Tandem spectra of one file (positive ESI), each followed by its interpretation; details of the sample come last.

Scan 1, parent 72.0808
53.0390 -> 33
55.0182 -> 34
55.0546 -> 876 (C4H7+ loss of NH3)
56.0498 -> 44 (C3H6N+ loss of CH4)
57.0576 -> 253
72.0808 -> 999 (C4H10N+ precursor)
What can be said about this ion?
Composition C4H10N+; not identified further. Eluted at 2.5 min.

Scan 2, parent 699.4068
70.0651 -> 999 (C4H8N+)
86.0963 -> 184 (C5H12N+)
98.0600 -> 150 (C5H8NO+)
116.0705 -> 49 (C5H10NO2+)
126.0549 -> 75 (C6H8NO2+)
136.0756 -> 228 (C8H10NO+)
167.1177 -> 30
183.1491 -> 86 (C10H19N2O+)
195.1128 -> 38
211.1440 -> 76 (C11H19N2O2+)
229.1546 -> 20
233.1283 -> 127 (C13H17N2O2+)
261.1232 -> 92 (C14H17N2O3+)
358.1758 -> 57 (C19H24N3O4+)
374.2072 -> 32
443.2648 -> 30
471.2598 -> 64 (C25H35N4O5+)
556.3486 -> 27
584.3436 -> 160 (C31H46N5O6+ loss of C5H9NO2)
586.3226 -> 26
What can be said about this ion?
Likely formula C36H54N6O8 ([M+H]+, ion C36H55N6O8+). Likely class: Polypeptides. Eluted at 2.4 min.

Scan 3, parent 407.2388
60.0447 -> 45 (C2H6NO+)
69.0336 -> 26
69.0700 -> 93 (C5H9+)
70.0652 -> 162 (C4H8N+)
72.0445 -> 32
72.0809 -> 58 (C4H10N+)
84.0444 -> 29
84.0808 -> 28
85.0285 -> 61 (C4H5O2+)
86.0964 -> 586 (C5H12N+)
96.0443 -> 32
98.0965 -> 33
100.1121 -> 96 (C6H14N+)
114.0913 -> 26
120.0809 -> 27
128.1070 -> 999 (C7H14NO+)
164.1069 -> 52 (C10H14NO+)
174.1127 -> 45 (C8H16NO3+)
212.1282 -> 26
230.1389 -> 63 (C11H20NO4+ loss of C7H15NO4)
241.1906 -> 35
243.0877 -> 39
245.1859 -> 150 (C12H25N2O3+ loss of C6H10O5)
287.1965 -> 672 (C14H27N2O4+ loss of C4H8O4)
323.1964 -> 134 (C17H27N2O4+ loss of CH8O4)
371.2177 -> 39
389.2320 -> 25
407.2397 -> 28 (C18H35N2O8+ precursor)
Which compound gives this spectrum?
Likely formula C18H34N2O8 ([M+H]+, ion C18H35N2O8+). A better scan would help confirm this. Eluted at 2.4 min.

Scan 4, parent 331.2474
55.0545 -> 279 (C4H7+)
67.0543 -> 795 (C5H7+)
69.0700 -> 303 (C5H9+)
71.0492 -> 295 (C4H7O+)
79.0542 -> 499 (C6H7+)
81.0699 -> 804 (C6H9+)
83.0855 -> 162 (C6H11+)
91.0542 -> 283 (C7H7+)
93.0699 -> 743 (C7H9+)
95.0855 -> 902 (C7H11+)
97.1012 -> 182 (C7H13+)
105.0699 -> 208 (C8H9+)
107.0855 -> 425 (C8H11+)
109.1012 -> 332 (C8H13+)
119.0855 -> 199 (C9H11+)
121.1011 -> 744 (C9H13+)
133.1011 -> 173 (C10H13+ loss of C8H22O5)
135.1168 -> 451 (C10H15+ loss of C8H20O5)
139.1118 -> 168 (C9H15O+ loss of C9H20O4)
147.1167 -> 155 (C11H15+ loss of C7H20O5)
149.1325 -> 151 (C11H17+ loss of C7H18O5)
175.0753 -> 449
259.2056 -> 284 (C18H27O+ loss of H8O4)
270.0523 -> 252
277.2162 -> 940 (C18H29O2+ loss of 3 H2O)
295.2268 -> 493 (C18H31O3+ loss of 2 H2O)
313.2393 -> 171
315.0497 -> 999
What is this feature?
Likely formula C18H34O5 ([M+H]+, ion C18H35O5+). Eluted at 2.6 min.
Candidates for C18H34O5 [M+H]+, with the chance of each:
  9-hydroxy-9-(4-hydroxy-5-pentyloxolan-2-yl)nonanoic acid, CCCCCC1OC(C(O)CCCCCCCC(=O)O)CC1O 0.06
  something else 0.94

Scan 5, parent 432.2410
55.0546 -> 258 (C4H7+)
67.0544 -> 313 (C5H7+)
69.0700 -> 239 (C5H9+)
70.0652 -> 287 (C4H8N+)
79.0543 -> 168 (C6H7+)
81.0699 -> 350 (C6H9+)
91.0542 -> 143 (C7H7+)
93.0699 -> 231 (C7H9+)
95.0492 -> 166 (C6H7O+)
95.0855 -> 273 (C7H11+)
97.1013 -> 142 (C7H13+)
107.0856 -> 170 (C8H11+)
109.1012 -> 235 (C8H13+)
116.0707 -> 339 (C5H10NO2+)
118.0863 -> 973 (C5H12NO2+)
119.0855 -> 165 (C9H11+)
120.0808 -> 385 (C8H10N+)
139.1118 -> 364 (C9H15O+)
151.1120 -> 159 (C10H15O+)
155.1066 -> 244 (C9H15O2+)
173.1175 -> 188 (C9H17O3+)
204.1052 -> 165 (C9H18NO2S+)
211.1325 -> 143 (C12H19O3+)
275.2007 -> 143 (C18H27O2+ loss of C3H11NO4S)
293.2111 -> 999 (C18H29O3+ loss of C3H9NO3S)
311.2214 -> 160 (C18H31O4+ loss of C3H7NO2S)
414.2310 -> 369 (C21H36NO5S+ loss of H2O)
432.2418 -> 503 (C21H38NO6S+ precursor)
What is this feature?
Tentative composition C21H38NO6S+. Another ion of the same compound would help confirm this. Eluted at 2.5 min.

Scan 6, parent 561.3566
62.0603 -> 76 (C2H8NO+)
70.0652 -> 95 (C4H8N+)
81.0700 -> 91 (C6H9+)
86.0965 -> 100 (C5H12N+)
93.0699 -> 78 (C7H9+)
95.0855 -> 87 (C7H11+)
105.0699 -> 94 (C8H9+)
107.0855 -> 89 (C8H11+)
119.0856 -> 92 (C9H11+)
126.0220 -> 577 (C2H8NO3S+)
131.0857 -> 67 (C10H11+)
133.1011 -> 76 (C10H13+)
143.0858 -> 66 (C11H11+)
145.1012 -> 100 (C11H13+)
157.1013 -> 104 (C12H13+)
159.1170 -> 124 (C12H15+)
185.1321 -> 76 (C14H17+)
199.1483 -> 116 (C15H19+)
208.0639 -> 107 (C7H14NO4S+)
209.1327 -> 193
213.1640 -> 92 (C16H21+)
227.1431 -> 136 (C16H19O+)
227.1785 -> 67 (C17H23+)
319.2420 -> 176 (C16H35N2O2S+)
337.2525 -> 393 (C16H37N2O3S+)
462.2673 -> 999 (C26H40NO4S+ loss of C2H13NO3)
480.2779 -> 374 (C26H42NO5S+ loss of C2H11NO2)
498.2888 -> 95 (C26H44NO6S+ loss of C2H9NO)
Which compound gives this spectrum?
Likely formula C28H49NO7S ([M+NH4]+, ion C28H53N2O7S+). Likely class: Steroids and steroid derivatives. Eluted at 2.5 min.
Candidates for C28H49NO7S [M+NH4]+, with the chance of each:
  CCOC1CCC2(C)C(C1)CC(O)C1C2CC(O)C2(C)C(C(C)CCC(=O)NCCS(=O)(=O)O)CCC12 (in silico) 0.07
  CCOC1CC2CC(O)CCC2(C)C2CC(O)C3(C)C(C(C)CCC(=O)NCCS(=O)(=O)O)CCC3C12 (in silico) 0.06
  something else 0.87

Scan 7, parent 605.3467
70.0652 -> 144 (C4H8N+)
72.0809 -> 137 (C4H10N+)
81.0699 -> 117 (C6H9+)
86.0965 -> 93 (C5H12N+)
90.0550 -> 239 (C3H8NO2+)
90.0914 -> 634 (C4H12NO+)
93.0699 -> 97 (C7H9+)
95.0856 -> 98 (C7H11+)
105.0699 -> 124 (C8H9+)
107.0856 -> 125 (C8H11+)
119.0856 -> 120 (C9H11+)
126.0220 -> 854 (C2H8NO3S+)
133.1013 -> 89 (C10H13+)
145.1012 -> 130 (C11H13+)
147.1168 -> 94 (C11H15+)
157.1011 -> 130 (C12H13+)
159.1169 -> 144 (C12H15+)
185.1326 -> 106 (C14H17+)
199.1483 -> 139 (C15H19+)
208.0638 -> 129 (C7H14NO4S+)
209.1326 -> 218
213.1638 -> 132 (C16H21+)
227.1433 -> 155 (C16H19O+)
319.2419 -> 207
337.2527 -> 369 (C16H37N2O3S+)
462.2672 -> 999 (C26H40NO4S+ loss of C3H13NO5)
480.2777 -> 485 (C26H42NO5S+ loss of C3H11NO4)
498.2892 -> 96 (C26H44NO6S+ loss of C3H9NO3)
Which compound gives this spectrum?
Tentative composition C29H53N2O9S+. Eluted at 2.5 min.

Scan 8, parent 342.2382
67.0544 -> 48 (C5H7+)
69.0700 -> 53 (C5H9+)
70.0652 -> 575 (C4H8N+)
79.0544 -> 35
81.0699 -> 74 (C6H9+)
84.0444 -> 35
86.0964 -> 999 (C5H12N+)
91.0542 -> 35
93.0699 -> 58 (C7H9+)
95.0855 -> 79 (C7H11+)
105.0699 -> 52 (C8H9+)
107.0856 -> 67 (C8H11+)
109.1013 -> 72 (C8H13+)
116.0706 -> 754 (C5H10NO2+)
119.0854 -> 63 (C9H11+)
126.0220 -> 106
133.1012 -> 52 (C10H13+)
175.1480 -> 43 (C13H19+ loss of C4H13N3O4)
183.1490 -> 45 (C10H19N2O+ loss of C7H13NO3)
189.1641 -> 105 (C14H21+ loss of C3H11N3O4)
199.1481 -> 35
199.1805 -> 252 (C11H23N2O+ loss of C6H9NO3)
211.1443 -> 36
215.1428 -> 36
217.1592 -> 98 (C15H21O+ loss of C2H11N3O3)
227.1754 -> 176 (C12H23N2O2+ loss of C5H9NO2)
229.1547 -> 191 (C11H21N2O3+ loss of C6H11NO)
342.2387 -> 63 (C17H32N3O4+ precursor)
Annotation?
Tentatively Ile-Ile-Pro, CCC(C)C(N)C(=O)NC(C(=O)N1CCCC1C(=O)O)C(C)CC or a related isomer (C17H31N3O4, [M+H]+). Likely class: Carboxylic acids and derivatives. Eluted at 2.5 min.
Candidates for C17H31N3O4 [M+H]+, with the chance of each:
  Ile-Ile-Pro, CCC(C)C(N)C(=O)NC(C(=O)N1CCCC1C(=O)O)C(C)CC 0.24
  Ile-Leu-Pro, CCC(C)C(N)C(=O)NC(CC(C)C)C(=O)N1CCCC1C(=O)O 0.08
  Leu-Ile-Pro, CCC(C)C(NC(=O)C(N)CC(C)C)C(=O)N1CCCC1C(=O)O 0.05
  Leu-Leu-Pro, CC(C)CC(N)C(=O)NC(CC(C)C)C(=O)N1CCCC1C(=O)O 0.05
  something else 0.58

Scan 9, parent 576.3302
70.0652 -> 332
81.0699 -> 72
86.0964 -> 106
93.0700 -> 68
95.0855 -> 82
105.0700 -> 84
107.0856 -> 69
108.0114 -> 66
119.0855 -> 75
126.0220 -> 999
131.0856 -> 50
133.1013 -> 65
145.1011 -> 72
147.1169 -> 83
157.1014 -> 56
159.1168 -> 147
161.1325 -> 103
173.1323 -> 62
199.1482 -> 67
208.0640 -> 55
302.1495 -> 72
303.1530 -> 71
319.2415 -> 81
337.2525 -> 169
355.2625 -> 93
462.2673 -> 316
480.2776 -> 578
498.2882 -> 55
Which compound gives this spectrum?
By mass alone: 173.1323 C13H17+, 161.1325 C12H17+, 159.1168 C12H15+, 157.1014 C12H13+, 147.1169 C11H15+, 145.1011 C11H13+, 133.1013 C10H13+, 131.0856 C10H11+, 119.0855 C9H11+, 107.0856 C8H11+, 105.0700 C8H9+, 95.0855 C7H11+, 93.0700 C7H9+, 86.0964 C5H12N+, 81.0699 C6H9+, 70.0652 C4H8N+. Often a marker: 70.0652 (proline immonium); isomers are possible. Eluted at 2.5 min.

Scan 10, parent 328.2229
55.0545 -> 29
69.0699 -> 24
70.0652 -> 999 (C4H8N+)
72.0808 -> 163 (C4H10N+)
81.0699 -> 26
86.0964 -> 331 (C5H12N+)
91.0542 -> 25
95.0855 -> 25
98.0600 -> 25
100.0757 -> 42 (C5H10NO+)
105.0699 -> 39
116.0706 -> 188 (C5H10NO2+)
119.0855 -> 43 (C9H11+)
126.0219 -> 36
128.0706 -> 109 (C6H10NO2+)
133.1012 -> 24
147.1166 -> 28
161.1324 -> 40 (C12H17+ loss of C4H13N3O4)
169.1335 -> 33
183.1491 -> 64 (C10H19N2O+ loss of C6H11NO3)
185.1649 -> 68 (C10H21N2O+ loss of C6H9NO3)
197.1287 -> 24
203.1431 -> 53 (C14H19O+ loss of C2H11N3O3)
211.1441 -> 83 (C11H19N2O2+ loss of C5H11NO2)
213.1599 -> 45 (C11H21N2O2+ loss of C5H9NO2)
215.1390 -> 408 (C10H19N2O3+ loss of C6H11NO)
229.1547 -> 77 (C11H21N2O3+ loss of C5H9NO)
328.2225 -> 176 (C16H30N3O4+ precursor)
What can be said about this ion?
Tentatively Leu-Val-Pro, CC(C)CC(N)C(=O)NC(C(=O)N1CCCC1C(=O)O)C(C)C or a related isomer (C16H29N3O4, [M+H]+). Likely class: Carboxylic acids and derivatives. Eluted at 2.4 min.
Candidates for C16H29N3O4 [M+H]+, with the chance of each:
  Ile-Val-Pro, CCC(C)C(N)C(=O)NC(C(=O)N1CCCC1C(=O)O)C(C)C 0.14
  Leu-Val-Pro, CC(C)CC(N)C(=O)NC(C(=O)N1CCCC1C(=O)O)C(C)C 0.06
  Val-Ile-Pro, CCC(C)C(NC(=O)C(N)C(C)C)C(=O)N1CCCC1C(=O)O 0.06
  something else 0.74

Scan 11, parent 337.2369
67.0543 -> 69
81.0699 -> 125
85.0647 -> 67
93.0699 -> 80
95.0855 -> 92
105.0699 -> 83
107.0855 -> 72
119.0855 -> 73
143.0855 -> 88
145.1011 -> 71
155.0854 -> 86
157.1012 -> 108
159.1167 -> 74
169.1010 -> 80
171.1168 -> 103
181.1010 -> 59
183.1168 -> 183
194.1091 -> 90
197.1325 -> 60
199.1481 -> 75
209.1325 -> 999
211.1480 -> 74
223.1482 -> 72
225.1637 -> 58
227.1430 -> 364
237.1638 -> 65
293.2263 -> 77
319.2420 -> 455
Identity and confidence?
Likely formula C20H32O4 ([M+H]+, ion C20H33O4+). Much of the strong signal is not assigned to this ion. Eluted at 2.5 min.

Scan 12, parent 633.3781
55.0545 -> 117 (C4H7+)
70.0652 -> 282 (C4H8N+)
72.0808 -> 723 (C4H10N+)
81.0699 -> 89 (C6H9+)
86.0964 -> 114 (C5H12N+)
91.0542 -> 83 (C7H7+)
95.0855 -> 99 (C7H11+)
105.0700 -> 119 (C8H9+)
116.0706 -> 320 (C5H10NO2+)
118.0862 -> 417 (C5H12NO2+)
119.0856 -> 119 (C9H11+)
126.0220 -> 656 (C2H8NO3S+)
133.1012 -> 95 (C10H13+)
145.1010 -> 94 (C11H13+)
149.0961 -> 133 (C10H13O+)
157.1012 -> 120 (C12H13+)
159.1169 -> 121 (C12H15+)
177.0547 -> 111 (C10H9O3+)
183.1169 -> 83 (C14H15+)
199.1482 -> 117 (C15H19+)
208.0640 -> 112 (C7H14NO4S+)
209.1327 -> 233
213.1640 -> 92 (C16H21+)
227.1434 -> 168 (C16H19O+)
319.2420 -> 186
337.2524 -> 347
462.2673 -> 999
480.2778 -> 337
Best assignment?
Tentative composition C31H57N2O9S+. Eluted at 2.5 min.

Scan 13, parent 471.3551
55.0546 -> 59 (C4H7+)
59.0494 -> 41 (C3H7O+)
60.0559 -> 74
67.0544 -> 104 (C5H7+)
69.0700 -> 58 (C5H9+)
70.0652 -> 599 (C4H8N+)
71.0492 -> 34 (C4H7O+)
72.0809 -> 53 (C4H10N+)
79.0542 -> 51 (C6H7+)
81.0699 -> 119 (C6H9+)
84.0444 -> 45 (C4H6NO+)
86.0964 -> 110 (C5H12N+)
91.0542 -> 40 (C7H7+)
93.0699 -> 73 (C7H9+)
95.0855 -> 90 (C7H11+)
105.0699 -> 44 (C8H9+)
107.0855 -> 57 (C8H11+)
109.1013 -> 58 (C8H13+)
112.0869 -> 113 (C5H10N3+)
115.0867 -> 69 (C5H11N2O+)
116.0706 -> 229 (C5H10NO2+)
119.0855 -> 42 (C9H11+)
121.1011 -> 46 (C9H13+)
130.0973 -> 40 (C5H12N3O+)
158.0924 -> 197 (C6H12N3O2+)
165.0912 -> 30 (C10H13O2+)
175.1192 -> 122 (C6H15N4O2+)
471.3541 -> 999 (C24H47N4O5+ precursor)
What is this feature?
Likely formula C24H46N4O5 ([M+H]+, ion C24H47N4O5+). A better scan would help confirm this. Eluted at 2.6 min.

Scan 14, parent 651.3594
70.0651 -> 247 (C4H8N+)
86.0963 -> 690 (C5H12N+)
91.0541 -> 375 (C7H7+)
105.0699 -> 152 (C8H9+)
116.0705 -> 470 (C5H10NO2+)
120.0807 -> 639 (C8H10N+)
130.0651 -> 142 (C9H8N+)
132.0807 -> 272 (C9H10N+)
164.1069 -> 200 (C10H14NO+)
171.0803 -> 208 (C12H11O+)
194.1175 -> 204 (C11H16NO2+)
198.0912 -> 364 (C13H12NO+)
210.0912 -> 218 (C14H12NO+)
212.1279 -> 633 (C11H18NO3+)
228.1017 -> 437 (C14H14NO2+)
229.1544 -> 227 (C11H21N2O3+)
230.1386 -> 205 (C11H20NO4+)
246.1122 -> 217 (C14H16NO3+)
264.1228 -> 999 (C14H18NO4+)
311.1750 -> 797 (C19H23N2O2+)
339.1699 -> 219 (C20H23N2O3+)
341.1855 -> 706 (C20H25N2O3+)
359.1961 -> 586 (C20H27N2O4+)
369.1804 -> 403 (C21H25N2O4+)
387.1910 -> 270 (C21H27N2O5+)
452.2540 -> 356
482.2647 -> 492 (C29H38O6+•)
500.2755 -> 222 (C27H38N3O6+ loss of C5H13NO4)
Best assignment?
Tentative composition C32H51N4O10+. Eluted at 2.4 min.

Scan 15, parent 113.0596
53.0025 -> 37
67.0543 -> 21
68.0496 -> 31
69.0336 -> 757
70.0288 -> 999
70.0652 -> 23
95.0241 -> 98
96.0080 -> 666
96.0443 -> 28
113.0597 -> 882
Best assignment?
Composition C6H9O2+; not identified further. Possibly formed in the source. Eluted at 2.5 min.

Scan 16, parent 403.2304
70.0653 -> 18
81.0699 -> 20
86.0964 -> 26
93.0700 -> 17
95.0856 -> 18
182.0600 -> 35
194.0599 -> 16
228.0477 -> 346
229.0506 -> 18
256.0427 -> 32
274.0531 -> 52
331.2089 -> 819 (C15H32NaO6+ loss of C3H4O2)
403.2301 -> 999 (C18H36NaO8+ precursor)
Which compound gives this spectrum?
Tentative composition C18H36NaO8+. Eluted at 2.5 min.
Candidates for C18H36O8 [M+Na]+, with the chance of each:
  CC(O)COC(C)COC(C)COC(C)COC(C)COCCC(=O)O 0.18
  CCC(C)COCCOCCOCCOCCOCCOCCC(=O)O 0.11
  CC(O)COC(C)COC(C)COC(C)COC(C)COC(C)C(=O)O (in silico) 0.03
  something else 0.68

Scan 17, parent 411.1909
72.0808 -> 56 (C4H10N+)
89.0384 -> 49 (C7H5+)
89.1073 -> 31
91.0542 -> 41 (C7H7+ benzyl/tropylium)
117.0334 -> 207 (C8H5O+)
119.0491 -> 110 (C8H7O+)
145.0284 -> 611 (C9H5O2+)
147.0440 -> 552 (C9H7O2+ coumaroyl acylium)
149.0596 -> 68 (C9H9O2+)
177.0546 -> 999 (C10H9O3+ feruloyl acylium)
218.1174 -> 52 (C13H16NO2+ loss of C10H11NO3)
235.1441 -> 289 (C13H19N2O2+ loss of C10H8O3)
248.1278 -> 24
261.1236 -> 27
265.1545 -> 261 (C14H21N2O3+ loss of C9H6O2)
411.1913 -> 79 (C23H27N2O5+ precursor)
What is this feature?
Likely COc1cc(C=CC(=O)NCCCCNC(=O)C=Cc2ccc(O)cc2)ccc1O (C23H26N2O5, [M+H]+). Likely class: Cinnamic acids and derivatives. Eluted at 2.4 min.
Candidates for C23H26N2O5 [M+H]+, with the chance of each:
  COc1cc(C=CC(=O)NCCCCNC(=O)C=Cc2ccc(O)cc2)ccc1O 0.73
  Coumaroyl feruloylputrescine, COc1cc(C=CC(=O)N(CCCCN)C(=O)C=Cc2ccc(O)cc2)ccc1O 0.04
  something else 0.23

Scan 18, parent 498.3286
67.0543 -> 68 (C5H7+)
81.0698 -> 106 (C6H9+)
93.0698 -> 85 (C7H9+)
95.0854 -> 97 (C7H11+)
105.0698 -> 93 (C8H9+)
107.0854 -> 82 (C8H11+)
108.0112 -> 74
109.1011 -> 58 (C8H13+)
119.0854 -> 80 (C9H11+)
121.1011 -> 52 (C9H13+)
126.0218 -> 999
131.0854 -> 53 (C10H11+)
133.1011 -> 74 (C10H13+)
145.1010 -> 72 (C11H13+)
147.1166 -> 83 (C11H15+)
157.1010 -> 54 (C12H13+)
159.1167 -> 124 (C12H15+)
161.1322 -> 72 (C12H17+)
173.1323 -> 51 (C13H17+)
185.1323 -> 49 (C14H17+)
199.1480 -> 61 (C15H19+)
213.1635 -> 55 (C16H21+)
319.2417 -> 68
337.2522 -> 168 (C22H31N3+•)
355.2626 -> 128 (C22H33N3O+•)
373.2730 -> 146 (C22H35N3O2+•)
462.2667 -> 160
480.2772 -> 125
What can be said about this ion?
Likely formula C24H43N5O6 ([M+H]+, ion C24H44N5O6+). Likely class: Polypeptides. A better scan would help confirm this. Eluted at 2.4 min.

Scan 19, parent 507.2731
60.0810 -> 201 (C3H10N+)
67.0543 -> 106 (C5H7+)
70.0652 -> 211 (C4H8N+)
72.0808 -> 57 (C4H10N+)
79.0542 -> 68 (C6H7+)
81.0699 -> 94 (C6H9+)
85.0284 -> 670 (C4H5O2+)
86.0964 -> 121 (C5H12N+)
91.0543 -> 107 (C7H7+)
93.0699 -> 130 (C7H9+)
95.0855 -> 87 (C7H11+)
105.0700 -> 65 (C8H9+)
107.0855 -> 56 (C8H11+)
119.0856 -> 157 (C9H11+)
120.0807 -> 116 (C8H10N+)
123.0805 -> 72 (C8H11O+)
126.0219 -> 409 (C2H8NO3S+)
133.1012 -> 57 (C10H13+)
137.0960 -> 82 (C9H13O+)
144.1018 -> 116 (C7H14NO2+)
175.1482 -> 83 (C13H19+)
185.1326 -> 92 (C14H17+)
203.1432 -> 99 (C14H19O+)
221.1537 -> 99 (C14H21O2+)
331.0808 -> 60
382.2581 -> 203 (C21H36NO5+ loss of C2H7NO3S)
435.2588 -> 60
507.2740 -> 999 (C23H43N2O8S+ precursor)
What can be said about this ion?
Likely formula C23H42N2O8S ([M+H]+, ion C23H43N2O8S+). A better scan would help confirm this. Eluted at 2.4 min.

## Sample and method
Species: Mus musculus
Mass spectrometer: Q Exactive
Sample metadata: material: small intestine contents; method: C8 reverse phase, positive mode, Q Exactive ddMS2; time: 12 days post infection; treatment: uninfected control
Study: Mice GIMap Small-Intestine Positive
MassIVE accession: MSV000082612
